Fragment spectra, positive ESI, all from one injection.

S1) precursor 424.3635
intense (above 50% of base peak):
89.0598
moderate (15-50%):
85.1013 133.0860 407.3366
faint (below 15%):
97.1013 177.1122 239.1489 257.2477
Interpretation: [M+NH4]+ of C22H46O6; probably Laureth-5, CCCCCCCCCCCCOCCOCCOCCOCCOCCO or a near isomer. Likely class: Organooxygen compounds. Retention time: 6.6 min.
Fragment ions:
407.3366 C22H47O6+ (loss of NH3)
239.1489 C10H23O6+
97.1013 C7H13+
85.1013 C6H13+
Ranked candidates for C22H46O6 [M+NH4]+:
Laureth-5, CCCCCCCCCCCCOCCOCCOCCOCCOCCO: 82%
none of these: 18%

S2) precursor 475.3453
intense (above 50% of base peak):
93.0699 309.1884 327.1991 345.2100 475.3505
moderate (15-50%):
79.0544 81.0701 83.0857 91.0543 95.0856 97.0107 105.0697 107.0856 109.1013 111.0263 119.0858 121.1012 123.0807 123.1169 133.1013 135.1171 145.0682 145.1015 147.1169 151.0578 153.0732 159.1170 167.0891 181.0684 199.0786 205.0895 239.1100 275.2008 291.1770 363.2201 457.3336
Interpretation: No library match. Formula candidates: C26H51O5S+ (score 0.33, explains 78%). Losses from the precursor: H2O to 457.3336. Small ions: 159.1170 C12H15+, 147.1169 C11H15+, 145.1015 C11H13+, 135.1171 C10H15+, 133.1013 C10H13+, 123.1169 C9H15+, 123.0807 C8H11O+, 121.1012 C9H13+, 119.0858 C9H11+, 109.1013 C8H13+, 107.0856 C8H11+, 105.0697 C8H9+, 95.0856 C7H11+, 93.0699 C7H9+, 91.0543 C7H7+, 83.0857 C6H11+, 81.0701 C6H9+, 79.0544 C6H7+. Often a marker: 91.0543 (benzyl or tropylium); isomers are possible. Retention time: 6.6 min.

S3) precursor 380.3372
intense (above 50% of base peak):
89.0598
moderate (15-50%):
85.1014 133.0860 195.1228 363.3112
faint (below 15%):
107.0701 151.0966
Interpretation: [M+NH4]+ of C20H42O5; probably 3,6,9,12-Tetraoxatetracosan-1-ol, CCCCCCCCCCCCOCCOCCOCCOCCO or a near isomer. Retention time: 6.6 min.
Fragment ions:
363.3112 C20H43O5+ (loss of NH3)
195.1228 C8H19O5+
151.0966 C6H15O4+
107.0701 C4H11O3+
85.1014 C6H13+
Ranked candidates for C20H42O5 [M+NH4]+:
3,6,9,12-Tetraoxatetracosan-1-ol, CCCCCCCCCCCCOCCOCCOCCOCCO: 82%
2-[2-[2-[2-(3-methylundecoxy)ethoxy]ethoxy]ethoxy]ethanol, CCCCCCCCC(C)CCOCCOCCOCCOCCO: 6%
none of these: 12%

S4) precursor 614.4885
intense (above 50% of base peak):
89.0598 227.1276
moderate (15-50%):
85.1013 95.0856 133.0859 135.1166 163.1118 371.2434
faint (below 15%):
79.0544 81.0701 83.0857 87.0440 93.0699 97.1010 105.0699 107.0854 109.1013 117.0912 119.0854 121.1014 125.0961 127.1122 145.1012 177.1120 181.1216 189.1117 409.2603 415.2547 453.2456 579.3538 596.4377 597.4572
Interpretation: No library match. No confident formula. Small ions: 163.1118 C11H15O+, 145.1012 C11H13+, 135.1166 C10H15+, 133.0859 C6H13O3+, 127.1122 C8H15O+, 125.0961 C8H13O+, 121.1014 C9H13+, 119.0854 C9H11+, 117.0912 C6H13O2+, 109.1013 C8H13+, 107.0854 C8H11+, 105.0699 C8H9+, 97.1010 C7H13+, 95.0856 C7H11+, 93.0699 C7H9+, 89.0598 C4H9O2+, 87.0440 C4H7O2+, 85.1013 C6H13+, 83.0857 C6H11+, 81.0701 C6H9+, 79.0544 C6H7+. Often a marker: 133.0859 (polyethylene glycol unit), 89.0598 (polyethylene glycol unit); isomers are possible. Retention time: 6.7 min.

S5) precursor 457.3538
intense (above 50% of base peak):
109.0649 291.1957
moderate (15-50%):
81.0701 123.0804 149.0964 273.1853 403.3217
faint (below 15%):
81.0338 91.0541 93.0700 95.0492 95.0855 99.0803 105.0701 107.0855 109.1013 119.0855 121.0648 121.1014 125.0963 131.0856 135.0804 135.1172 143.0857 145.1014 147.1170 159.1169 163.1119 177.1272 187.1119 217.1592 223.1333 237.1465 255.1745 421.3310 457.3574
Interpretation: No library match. Formula candidates: C27H45N4O2+ (score 0.29, explains 95%). Losses from the precursor: 3 H2O to 403.3217. Small ions: 163.1119 C11H15O+, 159.1169 C12H15+, 149.0964 C10H13O+, 147.1170 C11H15+, 145.1014 C11H13+, 143.0857 C11H11+, 135.1172 C10H15+, 131.0856 C10H11+, 125.0963 C8H13O+, 123.0804 C8H11O+, 121.1014 C9H13+, 121.0648 C8H9O+, 119.0855 C9H11+, 109.1013 C8H13+, 109.0649 C7H9O+, 107.0855 C8H11+, 105.0701 C8H9+, 95.0855 C7H11+, 95.0492 C6H7O+, 93.0700 C7H9+, 91.0541 C7H7+, 81.0701 C6H9+, 81.0338 C5H5O+. Retention time: 6.7 min.

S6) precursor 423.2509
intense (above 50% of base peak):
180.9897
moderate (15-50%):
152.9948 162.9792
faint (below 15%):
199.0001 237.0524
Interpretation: Tentatively dibutyl 2-dibutoxyphosphorylbutanedioate, CCCCOC(=O)CC(C(=O)OCCCC)P(=O)(OCCCC)OCCCC (C20H39O7P, [M+H]+). Likely class: Organic phosphonic acids and derivatives. Retention time: 6.7 min.
Fragment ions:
237.0524 C8H14O6P+
199.0001 C4H8O7P+
180.9897 C4H6O6P+
162.9792 C4H4O5P+
152.9948 C3H6O5P+
Ranked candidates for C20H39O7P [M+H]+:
dibutyl 2-dibutoxyphosphorylbutanedioate, CCCCOC(=O)CC(C(=O)OCCCC)P(=O)(OCCCC)OCCCC: 63%
none of these: 37%

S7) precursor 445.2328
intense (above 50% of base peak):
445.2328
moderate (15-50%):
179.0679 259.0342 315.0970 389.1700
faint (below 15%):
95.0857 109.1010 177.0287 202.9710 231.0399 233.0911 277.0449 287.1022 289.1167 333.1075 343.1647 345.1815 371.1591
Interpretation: Tentatively dibutyl 2-dibutoxyphosphorylbutanedioate, CCCCOC(=O)CC(C(=O)OCCCC)P(=O)(OCCCC)OCCCC (C20H39O7P, [M+Na]+). Retention time: 6.7 min.
Fragment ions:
445.2328 C20H39NaO7P+ (precursor)
389.1700 C16H31NaO7P+ (loss of C4H8)
371.1591 C16H29NaO6P+ (loss of C4H10O)
343.1647 C15H29NaO5P+
333.1075 C12H23NaO7P+
315.0970 C12H21NaO6P+
289.1167 C11H23NaO5P+
287.1022 C11H21NaO5P+
277.0449 C8H15NaO7P+
259.0342 C8H13NaO6P+
233.0911 C8H19NaO4P+
231.0399 C7H13NaO5P+
202.9710 C4H5NaO6P+
179.0679 C8H12NaO3+
177.0287 C4H11NaO4P+
109.1010 C8H13+
95.0857 C7H11+
Ranked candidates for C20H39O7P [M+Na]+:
dibutyl 2-dibutoxyphosphorylbutanedioate, CCCCOC(=O)CC(C(=O)OCCCC)P(=O)(OCCCC)OCCCC: 54%
CC(C)COC(=O)CC(C(=O)OCC(C)C)P(=O)(OCC(C)C)OCC(C)C (in silico): 6%
none of these: 40%

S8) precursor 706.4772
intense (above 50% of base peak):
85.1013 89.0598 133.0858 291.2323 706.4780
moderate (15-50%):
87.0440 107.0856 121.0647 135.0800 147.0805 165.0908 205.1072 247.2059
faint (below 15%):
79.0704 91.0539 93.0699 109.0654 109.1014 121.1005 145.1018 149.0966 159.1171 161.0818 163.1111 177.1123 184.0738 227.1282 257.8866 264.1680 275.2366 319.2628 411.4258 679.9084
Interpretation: Likely formula C36H64O12 ([M+NH4]+, ion C36H68NO12+). Retention time: 6.8 min.
Fragment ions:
706.4780 C36H68NO12+ (precursor)
319.2628 C21H35O2+
291.2323 C19H31O2+
275.2366 C19H31O+
247.2059 C17H27O+
227.1282 C12H19O4+
205.1072 C9H17O5+
184.0738 C9H12O4+•
177.1123 C8H17O4+
165.0908 C10H13O2+
163.1111 C11H15O+
161.0818 C7H13O4+
159.1171 C12H15+
149.0966 C10H13O+
147.0805 C10H11O+
145.1018 C11H13+
135.0800 C9H11O+
133.0858 C6H13O3+
121.1005 C9H13+
121.0647 C8H9O+
109.1014 C8H13+
109.0654 C7H9O+
107.0856 C8H11+
93.0699 C7H9+
91.0539 C7H7+
89.0598 C4H9O2+
87.0440 C4H7O2+
85.1013 C6H13+
Ranked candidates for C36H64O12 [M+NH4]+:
CCCCCCCCCc1ccc(OCCOCCOCCOCCOCCOCCOCCOCCOCCOCCC(=O)O)cc1: 25%
CCCCCCCCCc1ccc(OCCOCCOCCOCCOCCOCCOCCOCCOCCOCC(=O)OC)cc1: 4%
none of these: 71%

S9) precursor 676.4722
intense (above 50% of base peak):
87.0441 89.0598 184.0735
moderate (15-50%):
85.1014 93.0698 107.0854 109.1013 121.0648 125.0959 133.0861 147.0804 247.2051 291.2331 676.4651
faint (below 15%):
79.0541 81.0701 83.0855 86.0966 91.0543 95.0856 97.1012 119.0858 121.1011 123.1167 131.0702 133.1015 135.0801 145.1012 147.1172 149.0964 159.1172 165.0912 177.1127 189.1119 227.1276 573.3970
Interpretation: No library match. No confident formula. Small ions: 159.1172 C12H15+, 149.0964 C10H13O+, 147.1172 C11H15+, 145.1012 C11H13+, 133.1015 C10H13+, 133.0861 C6H13O3+, 123.1167 C9H15+, 121.1011 C9H13+, 121.0648 C8H9O+, 119.0858 C9H11+, 109.1013 C8H13+, 107.0854 C8H11+, 97.1012 C7H13+, 95.0856 C7H11+, 93.0698 C7H9+, 91.0543 C7H7+, 89.0598 C4H9O2+, 87.0441 C4H7O2+, 86.0966 C5H12N+, 85.1014 C6H13+, 83.0855 C6H11+, 81.0701 C6H9+, 79.0541 C6H7+. Often a marker: 133.0861 (polyethylene glycol unit), 89.0598 (polyethylene glycol unit); isomers are possible. Retention time: 6.8 min.

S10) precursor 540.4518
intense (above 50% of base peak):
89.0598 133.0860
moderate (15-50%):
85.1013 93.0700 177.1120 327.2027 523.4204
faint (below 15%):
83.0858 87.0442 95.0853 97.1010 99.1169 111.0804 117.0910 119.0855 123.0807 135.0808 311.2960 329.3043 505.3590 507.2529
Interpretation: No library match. No confident formula. Small ions: 133.0860 C6H13O3+, 123.0807 C8H11O+, 119.0855 C9H11+, 99.1169 C7H15+, 97.1010 C7H13+, 95.0853 C7H11+, 93.0700 C7H9+, 89.0598 C4H9O2+, 87.0442 C4H7O2+, 85.1013 C6H13+, 83.0858 C6H11+. Often a marker: 133.0860 (polyethylene glycol unit), 89.0598 (polyethylene glycol unit); isomers are possible. Retention time: 6.8 min.

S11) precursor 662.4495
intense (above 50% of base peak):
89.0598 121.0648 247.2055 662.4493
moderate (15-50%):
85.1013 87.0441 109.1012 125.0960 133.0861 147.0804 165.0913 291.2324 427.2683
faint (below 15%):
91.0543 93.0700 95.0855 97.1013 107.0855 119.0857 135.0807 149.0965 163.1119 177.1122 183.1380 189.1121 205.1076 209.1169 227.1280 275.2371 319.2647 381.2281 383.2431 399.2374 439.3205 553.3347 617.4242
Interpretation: Likely formula C34H60O11 ([M+NH4]+, ion C34H64NO11+). This scan alone may not settle the call. Retention time: 6.8 min.
Fragment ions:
662.4493 C34H64NO11+ (precursor)
617.4242 C33H61O10+ (loss of CH3NO)
427.2683 C23H39O7+
399.2374 C21H35O7+
383.2431 C21H35O6+
319.2647 C21H35O2+
291.2324 C19H31O2+
275.2371 C19H31O+
247.2055 C17H27O+
227.1280 C12H19O4+
209.1169 C12H17O3+
205.1076 C9H17O5+
189.1121 C9H17O4+
183.1380 C11H19O2+
177.1122 C8H17O4+
165.0913 C10H13O2+
163.1119 C11H15O+
149.0965 C10H13O+
147.0804 C10H11O+
135.0807 C9H11O+
133.0861 C6H13O3+
125.0960 C8H13O+
121.0648 C8H9O+
119.0857 C9H11+
109.1012 C8H13+
107.0855 C8H11+
97.1013 C7H13+
95.0855 C7H11+
93.0700 C7H9+
91.0543 C7H7+
89.0598 C4H9O2+
87.0441 C4H7O2+
85.1013 C6H13+
Ranked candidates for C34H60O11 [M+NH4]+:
CCCCCCCCCc1ccc(OCCOCCOCCOCCOCCOCCOCCOCCOCCC(=O)O)cc1: 45%
CCCCCCCCCc1ccc(OCCOCCOCCOCCOCCOCCOCCOCCOCC(=O)OC)cc1: 4%
CCCCCCCCc1ccc(OCCOCCOCCOCCOCCOCCOCCOCCOCCOCC=O)cc1: 3%
none of these: 48%

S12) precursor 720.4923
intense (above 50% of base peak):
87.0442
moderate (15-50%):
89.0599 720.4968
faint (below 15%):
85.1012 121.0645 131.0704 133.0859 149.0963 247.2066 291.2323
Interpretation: Likely CCCCCCCCCc1ccc(OCCOCCOCCOCCOCCOCCOCCOCCOCCOCCOC(C)=O)cc1 (C37H66O12, [M+NH4]+). Retention time: 6.8 min.
Fragment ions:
720.4968 C37H70NO12+ (precursor)
291.2323 C19H31O2+
247.2066 C17H27O+
149.0963 C10H13O+
133.0859 C6H13O3+
131.0704 C6H11O3+
121.0645 C8H9O+
89.0599 C4H9O2+
87.0442 C4H7O2+
85.1012 C6H13+
Ranked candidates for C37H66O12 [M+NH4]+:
CCCCCCCCCc1ccc(OCCOCCOCCOCCOCCOCCOCCOCCOCCOCCOC(C)=O)cc1: 72%
none of these: 28%

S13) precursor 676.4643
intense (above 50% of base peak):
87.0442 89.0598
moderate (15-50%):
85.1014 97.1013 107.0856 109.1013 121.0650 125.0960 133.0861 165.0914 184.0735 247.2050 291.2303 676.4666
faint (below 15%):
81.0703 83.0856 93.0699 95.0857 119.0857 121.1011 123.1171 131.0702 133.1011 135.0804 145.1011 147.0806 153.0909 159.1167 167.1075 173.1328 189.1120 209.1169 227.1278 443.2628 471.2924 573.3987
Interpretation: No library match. No confident formula. Small ions: 173.1328 C13H17+, 167.1075 C10H15O2+, 159.1167 C12H15+, 145.1011 C11H13+, 135.0804 C9H11O+, 133.1011 C10H13+, 133.0861 C6H13O3+, 123.1171 C9H15+, 121.1011 C9H13+, 121.0650 C8H9O+, 119.0857 C9H11+, 109.1013 C8H13+, 107.0856 C8H11+, 97.1013 C7H13+, 95.0857 C7H11+, 93.0699 C7H9+, 89.0598 C4H9O2+, 87.0442 C4H7O2+, 85.1014 C6H13+, 83.0856 C6H11+, 81.0703 C6H9+. Often a marker: 133.0861 (polyethylene glycol unit), 89.0598 (polyethylene glycol unit); isomers are possible. Retention time: 6.8 min.

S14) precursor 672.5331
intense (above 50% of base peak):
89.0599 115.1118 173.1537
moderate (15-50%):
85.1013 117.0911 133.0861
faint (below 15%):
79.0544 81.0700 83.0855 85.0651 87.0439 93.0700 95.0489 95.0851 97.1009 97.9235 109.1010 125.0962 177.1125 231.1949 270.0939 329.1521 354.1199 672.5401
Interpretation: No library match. No confident formula. Small ions: 173.1537 C10H21O2+, 133.0861 C6H13O3+, 125.0962 C8H13O+, 117.0911 C6H13O2+, 115.1118 C7H15O+, 109.1010 C8H13+, 97.1009 C7H13+, 95.0851 C7H11+, 93.0700 C7H9+, 89.0599 C4H9O2+, 87.0439 C4H7O2+, 85.1013 C6H13+, 85.0651 C5H9O+, 83.0855 C6H11+, 81.0700 C6H9+, 79.0544 C6H7+. Often a marker: 133.0861 (polyethylene glycol unit), 89.0599 (polyethylene glycol unit); isomers are possible. Retention time: 6.8 min.

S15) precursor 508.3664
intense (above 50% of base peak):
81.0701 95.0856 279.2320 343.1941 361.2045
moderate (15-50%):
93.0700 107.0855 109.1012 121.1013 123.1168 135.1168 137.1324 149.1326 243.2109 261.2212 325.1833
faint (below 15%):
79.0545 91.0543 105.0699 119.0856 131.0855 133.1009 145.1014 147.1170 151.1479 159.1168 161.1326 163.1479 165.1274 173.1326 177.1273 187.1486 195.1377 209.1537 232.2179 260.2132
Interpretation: Likely formula C26H50O6S ([M+NH4]+, ion C26H54NO6S+). Retention time: 6.8 min.
Fragment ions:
279.2320 C18H31O2+
261.2212 C18H29O+
243.2109 C18H27+
209.1537 C13H21O2+
195.1377 C12H19O2+
187.1486 C14H19+
177.1273 C12H17O+
173.1326 C13H17+
165.1274 C11H17O+
163.1479 C12H19+
161.1326 C12H17+
159.1168 C12H15+
151.1479 C11H19+
149.1326 C11H17+
147.1170 C11H15+
145.1014 C11H13+
137.1324 C10H17+
135.1168 C10H15+
133.1009 C10H13+
131.0855 C10H11+
123.1168 C9H15+
121.1013 C9H13+
119.0856 C9H11+
109.1012 C8H13+
107.0855 C8H11+
105.0699 C8H9+
95.0856 C7H11+
93.0700 C7H9+
91.0543 C7H7+
81.0701 C6H9+
79.0545 C6H7+

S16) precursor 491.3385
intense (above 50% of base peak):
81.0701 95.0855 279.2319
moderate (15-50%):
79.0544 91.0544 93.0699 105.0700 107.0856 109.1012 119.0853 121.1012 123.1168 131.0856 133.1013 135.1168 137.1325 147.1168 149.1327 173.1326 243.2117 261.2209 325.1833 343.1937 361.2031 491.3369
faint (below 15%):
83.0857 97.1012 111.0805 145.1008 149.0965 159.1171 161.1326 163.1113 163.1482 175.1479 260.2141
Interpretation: Tentative composition C26H51O6S+. This ion alone may not settle the call. Retention time: 6.9 min.
Fragment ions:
491.3369 C26H51O6S+ (precursor)
361.2031 C18H33O5S+
279.2319 C18H31O2+
261.2209 C18H29O+
243.2117 C18H27+
175.1479 C13H19+
173.1326 C13H17+
163.1482 C12H19+
163.1113 C11H15O+
161.1326 C12H17+
159.1171 C12H15+
149.1327 C11H17+
149.0965 C10H13O+
147.1168 C11H15+
145.1008 C11H13+
137.1325 C10H17+
135.1168 C10H15+
133.1013 C10H13+
131.0856 C10H11+
123.1168 C9H15+
121.1012 C9H13+
119.0853 C9H11+
111.0805 C7H11O+
109.1012 C8H13+
107.0856 C8H11+
105.0700 C8H9+
97.1012 C7H13+
95.0855 C7H11+
93.0699 C7H9+
91.0544 C7H7+
83.0857 C6H11+
81.0701 C6H9+
79.0544 C6H7+

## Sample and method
Species named by the depositors: Homo sapiens
Acquired on: Q Exactive
Sample: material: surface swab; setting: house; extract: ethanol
Title: Homechem LCMS data
Accession: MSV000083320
